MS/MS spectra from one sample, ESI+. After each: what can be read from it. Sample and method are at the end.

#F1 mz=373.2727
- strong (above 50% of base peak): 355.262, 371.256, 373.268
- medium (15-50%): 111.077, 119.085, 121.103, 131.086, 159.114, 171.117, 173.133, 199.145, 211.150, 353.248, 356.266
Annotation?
Neutral losses: H2O to 355.262. Fragments with one fitting formula: 173.133 C13H17+, 131.086 C10H11+, 119.085 C9H11+. Retention time: 4.4 min.

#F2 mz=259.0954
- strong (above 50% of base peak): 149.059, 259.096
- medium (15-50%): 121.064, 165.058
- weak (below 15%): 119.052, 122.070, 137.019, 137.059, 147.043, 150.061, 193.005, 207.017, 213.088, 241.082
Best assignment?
Tentatively O-Desmethylangolensin, CC(C(=O)c1ccc(O)cc1O)c1ccc(O)cc1 (C15H14O4, [M+H]+). This scan alone may not settle the call. (p = 0.53). Retention time: 4.5 min.
Assigned peaks: 121.064 = C8H9O+; 137.059 = C8H9O2+; 147.043 = C9H7O2+; 149.059 = C9H9O2+; 259.096 = C15H15O4+ precursor
Chance of each structure for C15H14O4 [M+H]+: O-Desmethylangolensin, CC(C(=O)c1ccc(O)cc1O)c1ccc(O)cc1 53%; other 47%

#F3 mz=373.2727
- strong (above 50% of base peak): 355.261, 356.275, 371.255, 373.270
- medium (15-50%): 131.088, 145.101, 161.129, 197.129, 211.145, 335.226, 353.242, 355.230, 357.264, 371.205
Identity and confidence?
The ion is C24H37O3+. Retention time: 4.5 min.

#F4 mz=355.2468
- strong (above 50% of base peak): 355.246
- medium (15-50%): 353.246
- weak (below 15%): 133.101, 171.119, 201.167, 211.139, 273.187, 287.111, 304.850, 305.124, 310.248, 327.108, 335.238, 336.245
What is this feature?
The ion is C18H36NaO5+. Another ion of the same compound would help confirm this. Retention time: 4.5 min.

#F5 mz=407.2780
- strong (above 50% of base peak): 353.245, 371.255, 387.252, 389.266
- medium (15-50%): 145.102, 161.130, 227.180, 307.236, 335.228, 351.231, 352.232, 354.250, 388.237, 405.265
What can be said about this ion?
Neutral losses: H2O to 389.266, 2 H2O to 371.255, 3 H2O to 353.245. Retention time: 4.5 min.

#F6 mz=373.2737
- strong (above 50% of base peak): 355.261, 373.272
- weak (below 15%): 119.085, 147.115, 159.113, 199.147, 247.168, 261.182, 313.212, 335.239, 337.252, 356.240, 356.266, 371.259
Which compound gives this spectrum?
The ion is C24H37O3+. This scan alone may not settle the call. (p = 0.97). Retention time: 4.5 min.
Assigned peaks: 119.085 = C9H11+; 199.147 = C15H19+; 247.168 = C16H23O2+; 337.252 = C24H33O+ (loss of 2 H2O); 355.261 = C24H35O2+ (loss of H2O); 373.272 = C24H37O3+ precursor

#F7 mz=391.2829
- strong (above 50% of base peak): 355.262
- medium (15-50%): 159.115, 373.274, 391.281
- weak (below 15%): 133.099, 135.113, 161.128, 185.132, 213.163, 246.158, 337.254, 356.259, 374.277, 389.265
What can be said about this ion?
The ion is C24H39O4+. This scan alone may not settle the call. (p = 0.98). Retention time: 4.5 min.
Assigned peaks: 185.132 = C14H17+; 213.163 = C16H21+; 355.262 = C24H35O2+ (loss of 2 H2O); 373.274 = C24H37O3+ (loss of H2O); 391.281 = C24H39O4+ precursor

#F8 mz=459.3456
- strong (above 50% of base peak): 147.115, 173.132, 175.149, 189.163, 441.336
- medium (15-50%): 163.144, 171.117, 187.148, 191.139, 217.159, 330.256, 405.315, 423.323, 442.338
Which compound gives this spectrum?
The ion is C29H47O4+. Retention time: 4.5 min.

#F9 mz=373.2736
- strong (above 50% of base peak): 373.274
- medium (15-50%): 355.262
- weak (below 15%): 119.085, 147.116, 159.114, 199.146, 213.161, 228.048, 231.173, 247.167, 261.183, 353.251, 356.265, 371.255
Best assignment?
[M+H-2H2O]+ of C24H40O5; a weak lead is cholic acid, CC(CCC(=O)O)C1CCC2C3C(O)CC4CC(O)CCC4(C)C3CC(O)C12C or something close to it. Class: Steroids and steroid derivatives. (p = 0.54). Retention time: 4.5 min.
Assigned peaks: 119.085 = C9H11+; 147.116 = C11H15+; 231.173 = C16H23O+; 247.167 = C16H23O2+; 261.183 = C17H25O2+; 355.262 = C24H35O2+ (loss of H2O); 373.274 = C24H37O3+ precursor

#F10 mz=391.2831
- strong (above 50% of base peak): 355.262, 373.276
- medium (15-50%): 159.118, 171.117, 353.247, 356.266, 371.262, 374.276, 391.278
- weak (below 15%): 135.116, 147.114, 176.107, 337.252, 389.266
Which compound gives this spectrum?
The ion is C24H39O4+. This scan alone may not settle the call. Retention time: 4.5 min.

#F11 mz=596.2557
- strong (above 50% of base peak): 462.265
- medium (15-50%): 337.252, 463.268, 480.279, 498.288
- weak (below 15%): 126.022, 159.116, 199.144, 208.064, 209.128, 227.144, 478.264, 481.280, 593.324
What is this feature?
[M+H]+ of C26H45NO10S2; a weak lead is 3-Sulfocholyltaurine, CC(CCC(=O)NCCS(=O)(=O)O)C1CCC2C3C(O)CC4CC(OS(=O)(=O)O)CCC4(C)C3CC(O)C12C or something close to it. (p = 0.51). Retention time: 4.5 min.
Assigned peaks: 126.022 = C2H8NO3S+; 159.116 = C12H15+; 208.064 = C7H14NO4S+; 227.144 = C13H23OS+; 337.252 = C24H33O+; 498.288 = C26H44NO6S+ (loss of H2O4S)
Chance of each structure for C26H45NO10S2 [M+H]+: 3-Sulfocholyltaurine, CC(CCC(=O)NCCS(=O)(=O)O)C1CCC2C3C(O)CC4CC(OS(=O)(=O)O)CCC4(C)C3CC(O)C12C 29%; CC(CCC(=O)NCCS(=O)(=O)O)C1CCC2C3C(OS(=O)(=O)O)CC4CC(O)CCC4(C)C3CC(O)C12C 7%; CC(CCC(=O)NCCS(=O)(=O)O)C1CCC2C3C(OS(=O)(=O)O)C(O)C4CC(O)CCC4(C)C3CCC12C 3%; other 61%

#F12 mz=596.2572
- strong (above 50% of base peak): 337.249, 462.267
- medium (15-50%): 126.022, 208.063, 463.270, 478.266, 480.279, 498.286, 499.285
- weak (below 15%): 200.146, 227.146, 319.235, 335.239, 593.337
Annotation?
[M+H]+ of C26H45NO10S2; a weak lead is 3-Sulfocholyltaurine, CC(CCC(=O)NCCS(=O)(=O)O)C1CCC2C3C(O)CC4CC(OS(=O)(=O)O)CCC4(C)C3CC(O)C12C or something close to it. (p = 0.51). Retention time: 4.6 min.
Assigned peaks: 200.146 = C11H22NS+; 208.063 = C7H14NO4S+; 227.146 = C13H23OS+; 337.249 = C24H33O+; 478.266 = C23H44NO5S2+; 498.286 = C26H44NO6S+ (loss of H2O4S); 499.285 = C26H43O9+ (loss of H3NOS2)
Chance of each structure for C26H45NO10S2 [M+H]+: 3-Sulfocholyltaurine, CC(CCC(=O)NCCS(=O)(=O)O)C1CCC2C3C(O)CC4CC(OS(=O)(=O)O)CCC4(C)C3CC(O)C12C 29%; CC(CCC(=O)NCCS(=O)(=O)O)C1CCC2C3C(OS(=O)(=O)O)CC4CC(O)CCC4(C)C3CC(O)C12C 7%; CC(CCC(=O)NCCS(=O)(=O)O)C1CCC2C3C(OS(=O)(=O)O)C(O)C4CC(O)CCC4(C)C3CCC12C 3%; other 61%

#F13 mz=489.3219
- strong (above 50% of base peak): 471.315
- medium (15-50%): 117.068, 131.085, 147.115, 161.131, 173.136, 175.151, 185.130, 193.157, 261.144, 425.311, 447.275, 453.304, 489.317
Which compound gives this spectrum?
Best ion formula, uncertain: C29H45O6+. This scan alone may not settle the call. Retention time: 4.6 min.

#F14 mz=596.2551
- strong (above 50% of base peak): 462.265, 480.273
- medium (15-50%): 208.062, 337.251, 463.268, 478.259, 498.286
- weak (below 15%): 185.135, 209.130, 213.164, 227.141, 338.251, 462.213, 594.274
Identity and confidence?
[M+H]+ of C26H45NO10S2; a weak lead is 3-Sulfocholyltaurine, CC(CCC(=O)NCCS(=O)(=O)O)C1CCC2C3C(O)CC4CC(OS(=O)(=O)O)CCC4(C)C3CC(O)C12C or something close to it. (p = 0.51). Retention time: 4.6 min.
Assigned peaks: 185.135 = C11H21S+; 208.062 = C7H14NO4S+; 209.130 = C16H17+; 227.141 = C16H19O+; 337.251 = C24H33O+; 462.265 = C22H40NO9+; 498.286 = C26H44NO6S+ (loss of H2O4S)
Chance of each structure for C26H45NO10S2 [M+H]+: 3-Sulfocholyltaurine, CC(CCC(=O)NCCS(=O)(=O)O)C1CCC2C3C(O)CC4CC(OS(=O)(=O)O)CCC4(C)C3CC(O)C12C 29%; CC(CCC(=O)NCCS(=O)(=O)O)C1CCC2C3C(OS(=O)(=O)O)CC4CC(O)CCC4(C)C3CC(O)C12C 7%; CC(CCC(=O)NCCS(=O)(=O)O)C1CCC2C3C(OS(=O)(=O)O)C(O)C4CC(O)CCC4(C)C3CCC12C 3%; other 61%

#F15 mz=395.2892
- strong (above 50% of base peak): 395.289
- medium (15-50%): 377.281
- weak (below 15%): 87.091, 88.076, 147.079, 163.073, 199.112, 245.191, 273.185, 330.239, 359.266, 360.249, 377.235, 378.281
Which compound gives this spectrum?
Best ion formula, uncertain: C22H39N2O4+. This scan alone may not settle the call. Retention time: 4.6 min.

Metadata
Organism: Mus musculus
Mass spectrometer: maXis
Material: feces
Title: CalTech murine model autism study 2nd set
